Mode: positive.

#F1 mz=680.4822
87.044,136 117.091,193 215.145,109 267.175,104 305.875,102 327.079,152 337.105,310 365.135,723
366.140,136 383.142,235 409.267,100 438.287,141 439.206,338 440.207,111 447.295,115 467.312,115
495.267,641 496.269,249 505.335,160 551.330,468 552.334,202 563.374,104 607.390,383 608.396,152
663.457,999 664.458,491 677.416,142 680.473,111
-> Mass differences fit NH3 to 663.457. Ion formula probably C42H67NO4P+. This scan alone may not settle the call. Observed at 10.3 min.

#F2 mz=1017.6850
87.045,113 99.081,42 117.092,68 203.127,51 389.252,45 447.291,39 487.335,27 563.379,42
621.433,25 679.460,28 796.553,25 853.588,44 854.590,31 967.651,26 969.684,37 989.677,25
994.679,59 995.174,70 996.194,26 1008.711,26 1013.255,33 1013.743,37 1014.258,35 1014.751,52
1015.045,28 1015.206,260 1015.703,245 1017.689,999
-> Mass differences fit CH4S to 969.684. Fragments with one fitting formula: 117.092 C6H13O2+. No formula scored well. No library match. Observed at 10.2 min.

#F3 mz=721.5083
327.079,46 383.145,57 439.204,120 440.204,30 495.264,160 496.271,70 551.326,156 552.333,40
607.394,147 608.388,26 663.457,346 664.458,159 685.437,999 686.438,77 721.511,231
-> Ion formula probably C44H70N2O4P+. Another ion of the same compound would help confirm this. Observed at 10.3 min.

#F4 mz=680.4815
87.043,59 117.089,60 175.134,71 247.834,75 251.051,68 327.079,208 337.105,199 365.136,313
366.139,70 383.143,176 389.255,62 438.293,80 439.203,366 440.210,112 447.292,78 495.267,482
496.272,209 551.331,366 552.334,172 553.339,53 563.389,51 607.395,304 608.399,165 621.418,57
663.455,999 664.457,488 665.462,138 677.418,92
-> Mass differences fit NH3 to 663.455. Assigned ions: 663.455 C42H64O4P+, 551.331 C34H48O4P+, 495.267 C30H40O4P+, 439.203 C26H32O4P+, 327.079 C18H16O4P+. Likely Tris(2,4-di-tert-butylphenyl)phosphate, CC(C)(C)c1ccc(OP(=O)(Oc2ccc(C(C)(C)C)cc2C(C)(C)C)Oc2ccc(C(C)(C)C)cc2C(C)(C)C)c(C(C)(C)C)c1 (C42H63O4P, [M+NH4]+). Class: Organic phosphoric acids and derivatives. Observed at 10.3 min.
Chance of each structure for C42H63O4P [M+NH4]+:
Tris(2,4-di-tert-butylphenyl)phosphate, CC(C)(C)c1ccc(OP(=O)(Oc2ccc(C(C)(C)C)cc2C(C)(C)C)Oc2ccc(C(C)(C)C)cc2C(C)(C)C)c(C(C)(C)C)c1: 78%
none of these: 22%

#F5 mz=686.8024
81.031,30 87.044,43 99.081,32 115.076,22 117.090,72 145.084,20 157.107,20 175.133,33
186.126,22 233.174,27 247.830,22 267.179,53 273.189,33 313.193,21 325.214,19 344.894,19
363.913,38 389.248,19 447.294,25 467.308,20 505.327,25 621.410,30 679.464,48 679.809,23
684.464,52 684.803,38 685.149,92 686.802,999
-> Fragments with one fitting formula: 115.076 C6H11O2+, 99.081 C6H11O+, 87.044 C4H7O2+. No formula scored well. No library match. Observed at 10.2 min.

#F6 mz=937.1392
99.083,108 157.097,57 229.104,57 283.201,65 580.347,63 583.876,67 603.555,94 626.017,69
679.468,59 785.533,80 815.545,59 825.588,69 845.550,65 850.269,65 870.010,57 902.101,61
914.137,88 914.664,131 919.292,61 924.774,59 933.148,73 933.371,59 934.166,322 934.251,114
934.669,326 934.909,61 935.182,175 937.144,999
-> Mass differences fit H2O + NH3 to 902.101. Fragments with one fitting formula: 157.097 C7H13N2O2+. No formula scored well. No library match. Observed at 10.4 min.

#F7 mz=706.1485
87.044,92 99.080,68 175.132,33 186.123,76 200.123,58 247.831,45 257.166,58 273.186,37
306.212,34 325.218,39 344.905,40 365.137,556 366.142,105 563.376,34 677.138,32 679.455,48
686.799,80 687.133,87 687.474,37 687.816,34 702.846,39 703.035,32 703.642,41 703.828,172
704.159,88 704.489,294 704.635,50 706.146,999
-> Fragments with one fitting formula: 99.080 C6H11O+, 87.044 C4H7O2+. No formula scored well. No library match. Observed at 10.4 min.

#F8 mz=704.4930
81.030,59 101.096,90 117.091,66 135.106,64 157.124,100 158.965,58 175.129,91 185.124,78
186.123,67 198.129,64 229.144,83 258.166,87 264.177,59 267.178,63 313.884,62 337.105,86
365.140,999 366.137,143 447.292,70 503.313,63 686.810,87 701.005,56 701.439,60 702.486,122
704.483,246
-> Fragments with one fitting formula: 117.091 C6H13O2+, 101.096 C6H13O+. No formula scored well. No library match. Observed at 10.4 min.

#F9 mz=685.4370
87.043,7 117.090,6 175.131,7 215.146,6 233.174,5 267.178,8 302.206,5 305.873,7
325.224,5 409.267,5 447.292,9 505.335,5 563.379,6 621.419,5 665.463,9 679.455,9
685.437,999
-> Mass differences fit CH2O2 + H2O to 621.419. Ion formula probably C42H63NaO4P+. Another ion of the same compound would help confirm this. Observed at 10.3 min.

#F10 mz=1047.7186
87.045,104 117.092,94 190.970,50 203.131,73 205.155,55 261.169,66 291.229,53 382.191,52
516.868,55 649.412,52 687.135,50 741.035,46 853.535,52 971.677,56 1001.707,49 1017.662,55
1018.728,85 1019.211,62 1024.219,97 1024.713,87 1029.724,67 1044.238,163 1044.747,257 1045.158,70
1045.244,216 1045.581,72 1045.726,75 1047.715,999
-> Fragments with one fitting formula: 117.092 C6H13O2+, 87.045 C4H7O2+. No formula scored well. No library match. Observed at 10.4 min.

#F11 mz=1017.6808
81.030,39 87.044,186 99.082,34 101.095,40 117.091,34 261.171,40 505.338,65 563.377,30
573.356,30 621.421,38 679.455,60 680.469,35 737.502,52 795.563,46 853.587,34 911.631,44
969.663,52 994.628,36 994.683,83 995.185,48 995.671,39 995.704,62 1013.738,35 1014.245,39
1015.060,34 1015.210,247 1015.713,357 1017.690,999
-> Fragments with one fitting formula: 117.091 C6H13O2+, 87.044 C4H7O2+. No formula scored well. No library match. Observed at 10.2 min.

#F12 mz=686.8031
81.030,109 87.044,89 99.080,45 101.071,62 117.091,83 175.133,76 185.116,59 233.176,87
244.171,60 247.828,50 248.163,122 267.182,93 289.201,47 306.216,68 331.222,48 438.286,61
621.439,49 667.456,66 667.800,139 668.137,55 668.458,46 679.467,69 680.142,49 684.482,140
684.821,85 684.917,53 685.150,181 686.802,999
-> Fragments with one fitting formula: 101.071 C4H9N2O+, 87.044 C4H7O2+. No formula scored well. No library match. Observed at 10.1 min.

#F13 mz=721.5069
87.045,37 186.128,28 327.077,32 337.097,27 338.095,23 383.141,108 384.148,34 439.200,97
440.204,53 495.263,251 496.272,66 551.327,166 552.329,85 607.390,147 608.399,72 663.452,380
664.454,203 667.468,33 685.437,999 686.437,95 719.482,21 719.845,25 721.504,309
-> Ion formula probably C44H70N2O4P+. Another ion of the same compound would help confirm this. Observed at 10.2 min.

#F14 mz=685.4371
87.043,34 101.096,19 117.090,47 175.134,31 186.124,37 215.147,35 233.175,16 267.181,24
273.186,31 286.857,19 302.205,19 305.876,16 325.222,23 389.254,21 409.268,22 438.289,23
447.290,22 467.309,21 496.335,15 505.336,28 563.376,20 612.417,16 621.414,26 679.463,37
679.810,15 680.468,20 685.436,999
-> Ion formula probably C42H63NaO4P+. Another ion of the same compound would help confirm this. Observed at 10.2 min.

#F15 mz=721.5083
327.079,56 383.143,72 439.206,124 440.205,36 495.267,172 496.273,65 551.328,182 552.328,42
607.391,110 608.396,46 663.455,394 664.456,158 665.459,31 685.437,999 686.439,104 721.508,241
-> Ion formula probably C44H70N2O4P+. Another ion of the same compound would help confirm this. Observed at 10.3 min.

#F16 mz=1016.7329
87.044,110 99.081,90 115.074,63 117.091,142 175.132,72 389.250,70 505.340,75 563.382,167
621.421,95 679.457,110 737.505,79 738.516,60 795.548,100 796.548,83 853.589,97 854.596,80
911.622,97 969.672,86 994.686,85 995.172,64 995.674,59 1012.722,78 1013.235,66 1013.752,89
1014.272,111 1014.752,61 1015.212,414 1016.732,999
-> Fragments with one fitting formula: 117.091 C6H13O2+, 87.044 C4H7O2+. No formula scored well. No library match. Observed at 10.3 min.

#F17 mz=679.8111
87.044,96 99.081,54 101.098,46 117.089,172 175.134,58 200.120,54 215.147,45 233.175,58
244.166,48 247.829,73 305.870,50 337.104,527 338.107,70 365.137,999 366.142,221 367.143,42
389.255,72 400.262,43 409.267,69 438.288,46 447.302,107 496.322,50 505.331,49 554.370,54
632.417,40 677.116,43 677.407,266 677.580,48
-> Fragments with one fitting formula: 99.081 C6H11O+, 87.044 C4H7O2+. No formula scored well. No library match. Observed at 10.2 min.

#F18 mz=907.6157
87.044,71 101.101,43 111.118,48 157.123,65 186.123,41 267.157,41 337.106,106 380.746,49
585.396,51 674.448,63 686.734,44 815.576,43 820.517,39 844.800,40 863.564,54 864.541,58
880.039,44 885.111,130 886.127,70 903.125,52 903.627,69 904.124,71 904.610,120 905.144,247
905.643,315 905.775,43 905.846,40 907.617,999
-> Fragments with one fitting formula: 157.123 C9H17O2+, 87.044 C4H7O2+. No formula scored well. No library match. Observed at 10.2 min.

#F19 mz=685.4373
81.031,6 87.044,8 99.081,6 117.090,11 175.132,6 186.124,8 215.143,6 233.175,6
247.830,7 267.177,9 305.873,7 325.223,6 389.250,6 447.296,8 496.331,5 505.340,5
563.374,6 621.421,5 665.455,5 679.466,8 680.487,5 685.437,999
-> Mass differences fit CH2O2 + H2O to 621.421. Ion formula probably C42H63NaO4P+. Another ion of the same compound would help confirm this. Observed at 10.3 min.

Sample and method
Source: Homo sapiens
Mass spectrometer: maXis
Preparation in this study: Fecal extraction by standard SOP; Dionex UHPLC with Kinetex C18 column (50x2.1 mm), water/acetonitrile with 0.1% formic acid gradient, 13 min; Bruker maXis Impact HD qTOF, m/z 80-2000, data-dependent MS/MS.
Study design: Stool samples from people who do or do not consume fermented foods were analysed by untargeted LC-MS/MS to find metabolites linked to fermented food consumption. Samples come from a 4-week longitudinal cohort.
Material: feces
Data set: Danone fermentation study
